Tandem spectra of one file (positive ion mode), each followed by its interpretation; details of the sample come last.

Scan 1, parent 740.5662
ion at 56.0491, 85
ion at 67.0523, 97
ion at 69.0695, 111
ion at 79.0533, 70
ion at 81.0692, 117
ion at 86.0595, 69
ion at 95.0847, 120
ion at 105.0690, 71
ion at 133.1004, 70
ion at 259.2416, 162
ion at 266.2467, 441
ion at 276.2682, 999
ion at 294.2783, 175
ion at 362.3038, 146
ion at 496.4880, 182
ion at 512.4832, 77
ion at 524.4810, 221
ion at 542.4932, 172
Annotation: A weak lead: HexCer 36:3;O3, C42H77NO9, [M+H]+. (p = 0.92). Observed at 9.9 min.
Annotated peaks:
56.0491: C3H6N+
69.0695: C5H9+
79.0533: C6H7+
81.0692: C6H9+
86.0595: C4H8NO+
95.0847: C7H11+
105.0690: C8H9+
133.1004: C10H13+
259.2416: C19H31+
266.2467: C17H32NO+
276.2682: C19H34N+
294.2783: C19H36NO+
362.3038: C23H40NO2+
496.4880: C35H62N+
512.4832: C35H62NO+
542.4932: C36H64NO2+ (C6H14O7 lost)

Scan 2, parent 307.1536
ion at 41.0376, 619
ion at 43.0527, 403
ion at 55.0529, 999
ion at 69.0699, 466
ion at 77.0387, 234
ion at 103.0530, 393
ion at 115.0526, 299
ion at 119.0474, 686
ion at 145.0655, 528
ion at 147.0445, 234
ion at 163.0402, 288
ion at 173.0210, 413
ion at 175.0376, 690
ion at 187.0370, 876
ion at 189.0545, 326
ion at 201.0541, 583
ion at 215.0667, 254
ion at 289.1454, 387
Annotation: Ion formula C17H23O5+; adduct and structure open. A better scan would help confirm this. Observed at 9.9 min.

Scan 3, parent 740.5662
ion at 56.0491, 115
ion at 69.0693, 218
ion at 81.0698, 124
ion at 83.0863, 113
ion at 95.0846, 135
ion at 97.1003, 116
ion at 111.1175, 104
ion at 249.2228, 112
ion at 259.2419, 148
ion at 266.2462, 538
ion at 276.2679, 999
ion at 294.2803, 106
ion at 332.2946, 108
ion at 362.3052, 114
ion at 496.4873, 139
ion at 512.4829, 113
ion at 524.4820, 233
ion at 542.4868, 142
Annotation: A weak lead: HexCer 36:3;O3, C42H77NO9, [M+H]+. (p = 0.90). Observed at 9.9 min.
Annotated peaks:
56.0491: C3H6N+
69.0693: C5H9+
81.0698: C6H9+
83.0863: C6H11+
95.0846: C7H11+
97.1003: C7H13+
111.1175: C8H15+
259.2419: C19H31+
276.2679: C19H34N+
332.2946: C22H38NO+
362.3052: C23H40NO2+
496.4873: C35H62N+
512.4829: C35H62NO+

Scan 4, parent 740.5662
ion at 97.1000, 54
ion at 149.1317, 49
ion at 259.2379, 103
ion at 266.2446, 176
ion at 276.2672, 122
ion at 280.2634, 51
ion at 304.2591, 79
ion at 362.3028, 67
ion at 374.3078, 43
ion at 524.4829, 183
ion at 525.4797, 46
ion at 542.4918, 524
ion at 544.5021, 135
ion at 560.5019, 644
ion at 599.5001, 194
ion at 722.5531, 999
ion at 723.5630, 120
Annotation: Likely the lipid HexCer 36:3;O3 (C42H77NO9, [M+H]+). (p = 0.90). Observed at 9.9 min.
Annotated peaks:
149.1317: C11H17+
276.2672: C19H34N+
280.2634: C18H34NO+
542.4918: C36H64NO2+ (C6H14O7 lost)
544.5021: C40H64+•
560.5019: C36H66NO3+ (C6H12O6 lost)
599.5001: C39H67O4+ (C3H11NO5 lost)
722.5531: C42H76NO8+ (H2O lost)
723.5630: C42H77NO8+•

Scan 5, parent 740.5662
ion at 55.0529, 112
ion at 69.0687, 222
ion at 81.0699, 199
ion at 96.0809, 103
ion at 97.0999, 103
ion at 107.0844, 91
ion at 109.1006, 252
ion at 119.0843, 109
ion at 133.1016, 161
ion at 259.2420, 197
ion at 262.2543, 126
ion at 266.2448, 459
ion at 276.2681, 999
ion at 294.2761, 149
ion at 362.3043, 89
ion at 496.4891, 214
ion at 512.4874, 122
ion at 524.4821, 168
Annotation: Likely formula C42H77NO9 ([M+H]+, ion C42H78NO9+). A better scan would help confirm this. (p = 0.92). Observed at 9.9 min.
Annotated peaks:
81.0699: C6H9+
96.0809: C6H10N+
107.0844: C8H11+
109.1006: C8H13+
133.1016: C10H13+
259.2420: C19H31+
276.2681: C19H34N+
362.3043: C23H40NO2+
496.4891: C35H62N+

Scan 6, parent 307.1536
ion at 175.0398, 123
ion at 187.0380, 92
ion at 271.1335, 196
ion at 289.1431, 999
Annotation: Likely formula C17H22O5 ([M+H]+, ion C17H23O5+). A better scan would help confirm this. (p = 0.82). Observed at 10.0 min.
Annotated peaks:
271.1335: C17H19O3+ (2 H2O lost)
289.1431: C17H21O4+ (H2O lost)
Chance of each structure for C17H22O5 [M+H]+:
5-Oxolasiodiplodin, COc1cc(O)cc2c1C(=O)OC(C)CC(=O)CCCCC2, p=22%
none of these, p=78%

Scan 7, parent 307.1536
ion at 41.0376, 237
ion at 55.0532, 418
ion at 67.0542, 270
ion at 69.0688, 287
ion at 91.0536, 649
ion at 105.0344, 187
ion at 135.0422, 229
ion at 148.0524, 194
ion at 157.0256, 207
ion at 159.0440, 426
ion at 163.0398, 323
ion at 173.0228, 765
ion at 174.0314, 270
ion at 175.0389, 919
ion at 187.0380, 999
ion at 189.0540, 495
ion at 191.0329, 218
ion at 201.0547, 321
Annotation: Ion formula C17H23O5+; adduct and structure open. A better scan would help confirm this. (p = 0.97). Observed at 10.0 min.
Annotated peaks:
41.0376: C3H5+
55.0532: C4H7+
67.0542: C5H7+
69.0688: C5H9+
91.0536: C7H7+
148.0524: C9H8O2+•
159.0440: C10H7O2+ (C7H16O3 lost)
174.0314: C10H6O3+•
175.0389: C10H7O3+ (C7H16O2 lost)
189.0540: C11H9O3+ (C6H14O2 lost)
191.0329: C10H7O4+ (C7H16O lost)

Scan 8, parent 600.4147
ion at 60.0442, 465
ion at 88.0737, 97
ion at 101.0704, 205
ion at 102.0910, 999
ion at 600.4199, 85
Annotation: By mass alone: 101.0704 C4H9N2O+, 60.0442 C2H6NO+. Observed at 10.0 min.

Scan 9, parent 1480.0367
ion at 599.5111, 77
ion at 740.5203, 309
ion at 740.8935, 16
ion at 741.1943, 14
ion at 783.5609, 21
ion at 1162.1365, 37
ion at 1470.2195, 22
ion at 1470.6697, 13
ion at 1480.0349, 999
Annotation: Ion formula C82H149N2O16P2+; adduct and structure open. This ion alone may not settle the call. Observed at 10.1 min.

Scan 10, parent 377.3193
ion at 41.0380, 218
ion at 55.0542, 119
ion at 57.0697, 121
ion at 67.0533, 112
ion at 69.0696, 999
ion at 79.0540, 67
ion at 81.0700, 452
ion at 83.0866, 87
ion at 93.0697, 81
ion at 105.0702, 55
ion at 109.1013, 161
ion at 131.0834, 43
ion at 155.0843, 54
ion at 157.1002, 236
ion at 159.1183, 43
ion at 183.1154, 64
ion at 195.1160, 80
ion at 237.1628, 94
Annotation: Likely formula C28H44O2 ([M+H-2H2O]+, ion C28H41+). A better scan would help confirm this. (p = 0.78). Observed at 10.2 min.
Annotated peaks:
41.0380: C3H5+
55.0542: C4H7+
57.0697: C4H9+
67.0533: C5H7+
69.0696: C5H9+
79.0540: C6H7+
81.0700: C6H9+
93.0697: C7H9+
105.0702: C8H9+
109.1013: C8H13+
157.1002: C12H13+
195.1160: C15H15+ (C13H26 lost)
237.1628: C18H21+ (C10H20 lost)
Chance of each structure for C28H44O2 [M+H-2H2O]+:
5,6-Epoxyergosterol, CC(C)C(C)C=CC(C)C1CCC2C3=CC4OC45CC(O)CCC5(C)C3CCC21C, p=19%
CC(C)C(C)C=CC(C)C1CCC2C3=CCC4(O)CC(O)CCC4(C)C3=CCC21C (in silico), p=4%
CC(C)C(C)C=CC(C)C1CCC2C3=CC(O)C4=CC(O)CCC4(C)C3CCC21C (in silico), p=4%
none of these, p=73%

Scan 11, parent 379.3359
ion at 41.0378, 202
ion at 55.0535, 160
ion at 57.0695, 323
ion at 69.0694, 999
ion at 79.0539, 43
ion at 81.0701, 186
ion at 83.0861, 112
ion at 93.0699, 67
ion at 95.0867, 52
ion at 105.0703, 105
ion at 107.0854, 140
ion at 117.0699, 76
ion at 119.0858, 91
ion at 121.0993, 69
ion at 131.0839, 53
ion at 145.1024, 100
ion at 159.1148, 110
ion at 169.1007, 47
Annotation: Ion formula C28H43+; adduct and structure open. Likely class: Steroids and steroid derivatives. A better scan would help confirm this. (p = 0.98). Observed at 10.2 min.
Annotated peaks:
41.0378: C3H5+
55.0535: C4H7+
57.0695: C4H9+
69.0694: C5H9+
79.0539: C6H7+
81.0701: C6H9+
83.0861: C6H11+
93.0699: C7H9+
105.0703: C8H9+
107.0854: C8H11+
117.0699: C9H9+
119.0858: C9H11+
169.1007: C13H13+
Chance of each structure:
Ergosterol, CC(C)C(C)C=CC(C)C1CCC2C3=CC=C4CC(O)CCC4(C)C3CCC21C as [M+H-H2O]+, p=23%
CC(C)C(C)C=CC(C)C1CCC2C3C(O)C=C4CC(O)CCC4(C)C3CCC12C as [M+H-2H2O]+, p=7%
CC1=C(C=CC2=CCCC3(C)C2CCC3C(C)C=CC(C)C(C)C)CC(O)CC1 as [M+H-H2O]+, p=4%
ergosta-7,22-diene-3beta,6beta-diol, CC(C)C(C)C=CC(C)C1CCC2C3=CC(O)C4CC(O)CCC4(C)C3CCC21C as [M+H-2H2O]+, p=3%
none of these, p=63%

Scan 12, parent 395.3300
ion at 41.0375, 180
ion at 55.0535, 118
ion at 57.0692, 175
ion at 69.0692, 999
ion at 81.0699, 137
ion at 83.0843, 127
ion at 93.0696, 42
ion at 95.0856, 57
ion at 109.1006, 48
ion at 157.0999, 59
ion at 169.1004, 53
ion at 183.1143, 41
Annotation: Likely formula C28H42O ([M+H]+, ion C28H43O+). (p = 0.81). Observed at 10.2 min.
Annotated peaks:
55.0535: C4H7+
57.0692: C4H9+
69.0692: C5H9+
81.0699: C6H9+
93.0696: C7H9+
95.0856: C7H11+
109.1006: C8H13+
169.1004: C13H13+
Chance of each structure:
CC(C)C(C)C=CC(C)C1CC=C2C3=C(CCC21C)C1(C)CCC(O)CC1=CC3 as [M+H]+, p=30%
Cc1c2c(cc3c1CCC1(C)C3CCC1C(C)C=CC(C)C(C)C)CC(O)CC2 as [M+H]+, p=8%
Cerevisterol, CC(C)C(C)C=CC(C)C1CCC2C3=CC(O)C4(O)CC(O)CCC4(C)C3CCC21C as [M+H-2H2O]+, p=5%
none of these, p=57%

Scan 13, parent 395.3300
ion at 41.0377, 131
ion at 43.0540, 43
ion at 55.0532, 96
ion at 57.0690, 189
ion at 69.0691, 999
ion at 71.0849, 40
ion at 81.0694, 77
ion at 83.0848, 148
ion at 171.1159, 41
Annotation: Likely formula C28H42O ([M+H]+, ion C28H43O+). (p = 0.80). Observed at 10.2 min.
Annotated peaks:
41.0377: C3H5+
43.0540: C3H7+
55.0532: C4H7+
57.0690: C4H9+
69.0691: C5H9+
71.0849: C5H11+
81.0694: C6H9+
83.0848: C6H11+
171.1159: C13H15+
Chance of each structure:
CC(C)C(C)C=CC(C)C1CC=C2C3=C(CCC21C)C1(C)CCC(O)CC1=CC3 as [M+H]+, p=30%
Cc1c2c(cc3c1CCC1(C)C3CCC1C(C)C=CC(C)C(C)C)CC(O)CC2 as [M+H]+, p=8%
Cerevisterol, CC(C)C(C)C=CC(C)C1CCC2C3=CC(O)C4(O)CC(O)CCC4(C)C3CCC21C as [M+H-2H2O]+, p=5%
none of these, p=57%

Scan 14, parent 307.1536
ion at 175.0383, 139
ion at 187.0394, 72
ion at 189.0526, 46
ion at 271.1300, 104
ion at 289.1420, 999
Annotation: Ion formula C17H23O5+; adduct and structure open. A better scan would help confirm this. (p = 0.94). Observed at 10.5 min.
Annotated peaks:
175.0383: C10H7O3+ (C7H16O2 lost)
289.1420: C17H21O4+ (H2O lost)
Chance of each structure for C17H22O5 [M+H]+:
CCOC(C)(C)C(O)Cc1c(OC)ccc2ccc(=O)oc12, p=12%
8-(2-ethoxy-3-hydroxy-3-methylbutyl)-7-methoxychromen-2-one, CCOC(Cc1c(OC)ccc2ccc(=O)oc12)C(C)(C)O, p=5%
6-hydroxyhexyl 4-[(E)-3-methoxy-3-oxoprop-1-enyl]benzoate, COC(=O)C=Cc1ccc(C(=O)OCCCCCCO)cc1, p=3%
none of these, p=80%

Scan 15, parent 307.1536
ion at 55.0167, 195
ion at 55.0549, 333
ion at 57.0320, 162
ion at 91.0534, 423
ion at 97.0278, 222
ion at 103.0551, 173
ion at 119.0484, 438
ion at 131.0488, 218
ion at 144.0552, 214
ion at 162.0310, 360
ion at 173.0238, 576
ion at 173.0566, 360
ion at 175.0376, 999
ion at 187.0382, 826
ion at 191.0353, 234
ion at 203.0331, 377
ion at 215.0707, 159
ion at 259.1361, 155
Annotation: Ion formula C17H23O5+; adduct and structure open. A better scan would help confirm this. Observed at 10.5 min.

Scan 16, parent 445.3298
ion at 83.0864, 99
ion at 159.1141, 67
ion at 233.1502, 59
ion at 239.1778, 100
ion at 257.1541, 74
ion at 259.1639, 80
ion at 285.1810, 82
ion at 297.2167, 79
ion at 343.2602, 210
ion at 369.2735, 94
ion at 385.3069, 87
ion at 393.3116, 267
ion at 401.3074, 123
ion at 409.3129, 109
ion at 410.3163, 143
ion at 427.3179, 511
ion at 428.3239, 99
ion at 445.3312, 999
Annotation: Best ion formula, uncertain: C28H45O4+. A better scan would help confirm this. Observed at 10.5 min.

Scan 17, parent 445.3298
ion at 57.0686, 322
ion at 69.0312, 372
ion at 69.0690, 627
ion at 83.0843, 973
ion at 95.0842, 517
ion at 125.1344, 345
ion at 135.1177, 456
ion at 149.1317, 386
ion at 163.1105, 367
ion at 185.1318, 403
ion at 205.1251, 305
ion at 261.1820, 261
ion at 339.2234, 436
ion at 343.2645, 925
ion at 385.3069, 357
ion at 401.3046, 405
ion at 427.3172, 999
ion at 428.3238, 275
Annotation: Best ion formula, uncertain: C28H45O4+. Observed at 10.5 min.

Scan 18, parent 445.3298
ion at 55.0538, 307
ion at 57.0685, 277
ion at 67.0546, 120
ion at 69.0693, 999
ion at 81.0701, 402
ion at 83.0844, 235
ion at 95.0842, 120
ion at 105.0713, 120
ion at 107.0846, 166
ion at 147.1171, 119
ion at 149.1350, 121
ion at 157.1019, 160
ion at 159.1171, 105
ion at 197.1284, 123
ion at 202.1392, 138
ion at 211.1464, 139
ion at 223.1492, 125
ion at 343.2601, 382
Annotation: Best ion formula, uncertain: C28H45O4+. (p = 0.84). Observed at 10.5 min.
Annotated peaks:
55.0538: C4H7+
67.0546: C5H7+
69.0693: C5H9+
81.0701: C6H9+
107.0846: C8H11+
147.1171: C11H15+
157.1019: C12H13+
159.1171: C12H15+
Chance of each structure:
ecraprost, CCCCCC(O)C=CC1C(CCCCCCC(=O)OCCCC)=C(OC(=O)CCC)CC1O as [M+H-2H2O]+, p=7%
Stoloniferone I, C=C(CCC(C)C1CCC2C3CC(O)C4(O)CC=CC(=O)C4(C)C3C(O)CC12C)C(C)C as [M+H]+, p=4%
none of these, p=89%

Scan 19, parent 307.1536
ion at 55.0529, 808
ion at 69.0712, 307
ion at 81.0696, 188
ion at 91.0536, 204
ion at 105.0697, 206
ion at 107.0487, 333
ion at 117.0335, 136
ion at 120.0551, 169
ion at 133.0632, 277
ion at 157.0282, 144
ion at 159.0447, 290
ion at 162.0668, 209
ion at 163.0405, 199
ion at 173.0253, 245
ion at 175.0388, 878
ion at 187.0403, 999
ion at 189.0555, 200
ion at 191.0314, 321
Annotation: Ion formula C17H23O5+; adduct and structure open. A better scan would help confirm this. Observed at 10.6 min.

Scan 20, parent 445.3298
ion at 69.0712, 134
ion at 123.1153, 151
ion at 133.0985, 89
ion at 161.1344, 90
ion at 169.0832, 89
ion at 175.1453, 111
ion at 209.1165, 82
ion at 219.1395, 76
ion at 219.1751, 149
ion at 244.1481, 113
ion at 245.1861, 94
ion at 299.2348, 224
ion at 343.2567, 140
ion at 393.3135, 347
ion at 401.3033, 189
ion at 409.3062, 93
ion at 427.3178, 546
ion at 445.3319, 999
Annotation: Best ion formula, uncertain: C28H45O4+. Observed at 10.6 min.

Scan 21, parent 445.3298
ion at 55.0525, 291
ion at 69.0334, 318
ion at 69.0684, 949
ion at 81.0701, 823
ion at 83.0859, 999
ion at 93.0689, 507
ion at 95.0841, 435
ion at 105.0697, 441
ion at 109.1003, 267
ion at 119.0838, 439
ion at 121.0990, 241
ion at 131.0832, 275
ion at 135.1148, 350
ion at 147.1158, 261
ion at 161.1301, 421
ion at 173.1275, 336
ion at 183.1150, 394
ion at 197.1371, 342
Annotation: Best ion formula, uncertain: C28H45O4+. Observed at 10.6 min.

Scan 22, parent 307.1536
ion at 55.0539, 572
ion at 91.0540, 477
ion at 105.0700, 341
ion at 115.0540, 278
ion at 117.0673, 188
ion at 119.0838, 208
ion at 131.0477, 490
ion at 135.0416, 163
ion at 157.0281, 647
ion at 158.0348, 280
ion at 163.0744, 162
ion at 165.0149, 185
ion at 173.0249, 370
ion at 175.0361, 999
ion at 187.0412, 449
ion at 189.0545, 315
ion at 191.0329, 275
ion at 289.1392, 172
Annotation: Ion formula C17H23O5+; adduct and structure open. Observed at 10.6 min.

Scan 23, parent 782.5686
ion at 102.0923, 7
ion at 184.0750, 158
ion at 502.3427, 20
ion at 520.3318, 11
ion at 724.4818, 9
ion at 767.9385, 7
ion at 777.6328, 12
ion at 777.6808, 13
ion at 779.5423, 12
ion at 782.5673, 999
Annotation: Likely formula C44H80NO8P ([M+H]+, ion C44H81NO8P+). Likely class: Glycerophospholipids. (p = 0.85). Observed at 10.6 min.
Annotated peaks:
184.0750: C12H10NO+
782.5673: C44H81NO8P+ (precursor)

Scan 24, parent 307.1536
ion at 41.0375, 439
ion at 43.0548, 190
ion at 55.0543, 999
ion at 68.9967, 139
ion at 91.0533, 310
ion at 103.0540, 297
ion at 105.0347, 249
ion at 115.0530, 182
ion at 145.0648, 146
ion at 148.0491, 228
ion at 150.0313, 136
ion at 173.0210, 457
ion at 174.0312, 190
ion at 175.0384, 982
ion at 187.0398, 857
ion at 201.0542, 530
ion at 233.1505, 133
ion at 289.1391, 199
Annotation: Likely formula C17H22O5 ([M+H]+, ion C17H23O5+). A better scan would help confirm this. (p = 0.79). Observed at 10.6 min.
Annotated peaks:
43.0548: C3H7+
55.0543: C4H7+
68.9967: C3HO2+
91.0533: C7H7+
103.0540: C8H7+
145.0648: C10H9O+ (C7H14O4 lost)
150.0313: C8H6O3+•
174.0312: C10H6O3+•
175.0384: C10H7O3+ (C7H16O2 lost)
Chance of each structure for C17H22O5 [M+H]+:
5-Oxolasiodiplodin, COc1cc(O)cc2c1C(=O)OC(C)CC(=O)CCCCC2, p=10%
none of these, p=90%

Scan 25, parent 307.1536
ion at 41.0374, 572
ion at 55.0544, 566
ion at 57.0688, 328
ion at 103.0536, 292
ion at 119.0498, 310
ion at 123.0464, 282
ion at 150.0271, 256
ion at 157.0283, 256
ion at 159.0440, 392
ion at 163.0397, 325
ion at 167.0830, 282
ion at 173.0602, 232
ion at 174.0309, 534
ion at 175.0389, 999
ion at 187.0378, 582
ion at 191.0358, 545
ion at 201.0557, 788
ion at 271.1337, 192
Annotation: Ion formula C17H23O5+; adduct and structure open. A better scan would help confirm this. (p = 0.97). Observed at 10.7 min.
Annotated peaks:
55.0544: C4H7+
103.0536: C8H7+
119.0498: C8H7O+ (C9H16O4 lost)
159.0440: C10H7O2+ (C7H16O3 lost)
163.0397: C9H7O3+ (C8H16O2 lost)
173.0602: C11H9O2+ (C6H14O3 lost)
174.0309: C10H6O3+•
175.0389: C10H7O3+ (C7H16O2 lost)
271.1337: C17H19O3+ (2 H2O lost)

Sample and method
Species: Penicillium atrosanguineum
MS platform: 6545 Q-TOF LC/MS
Preparation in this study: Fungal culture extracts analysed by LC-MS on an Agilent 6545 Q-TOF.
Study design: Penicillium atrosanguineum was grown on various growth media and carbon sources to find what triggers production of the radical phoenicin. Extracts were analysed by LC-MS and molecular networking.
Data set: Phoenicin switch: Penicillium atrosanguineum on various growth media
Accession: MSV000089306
